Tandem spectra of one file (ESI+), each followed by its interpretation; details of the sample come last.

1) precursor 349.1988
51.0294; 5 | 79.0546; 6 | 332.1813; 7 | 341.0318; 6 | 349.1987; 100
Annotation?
The ion is C18H30NaO5+. This ion alone may not settle the call. Observed at 3.5 min.

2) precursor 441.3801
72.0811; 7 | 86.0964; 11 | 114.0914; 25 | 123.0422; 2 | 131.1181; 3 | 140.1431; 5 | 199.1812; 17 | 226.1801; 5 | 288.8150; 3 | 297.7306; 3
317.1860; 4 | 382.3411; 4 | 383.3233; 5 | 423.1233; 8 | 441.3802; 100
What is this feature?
Best ion formula, uncertain: C24H49N4O3+. Observed at 3.6 min.
Fragment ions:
72.0811 = C4H10N+
86.0964 = C5H12N+
114.0914 = C6H12NO+
131.1181 = C6H15N2O+
140.1431 = C9H18N+
199.1812 = C11H23N2O+
226.1801 = C13H24NO2+
441.3802 = C24H49N4O3+ precursor

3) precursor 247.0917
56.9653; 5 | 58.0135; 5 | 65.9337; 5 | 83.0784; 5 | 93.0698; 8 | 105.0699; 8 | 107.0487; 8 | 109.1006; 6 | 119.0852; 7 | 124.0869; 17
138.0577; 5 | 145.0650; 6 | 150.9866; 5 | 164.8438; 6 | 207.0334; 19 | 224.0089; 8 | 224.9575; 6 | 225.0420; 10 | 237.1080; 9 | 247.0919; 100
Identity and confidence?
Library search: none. No formula scored well. Small ions: 124.0869 C6H10N3+, 105.0699 C8H9+, 93.0698 C7H9+. Observed at 3.6 min.

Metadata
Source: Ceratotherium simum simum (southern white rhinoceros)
MS platform: Q Exactive
Study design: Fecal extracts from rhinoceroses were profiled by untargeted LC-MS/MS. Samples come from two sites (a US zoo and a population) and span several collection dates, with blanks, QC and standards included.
Sample: material: feces; latitude and longitude as deposited: 32.88 N, 117.23 W; method: C18 reverse phase, positive ESI, Q Exactive; setting: zoo; sex: female; extract: methanol-water (1:1); health: healthy
Study: SD Zoo - Rhino fecal samples 2019
Keywords: Rhino, fecal
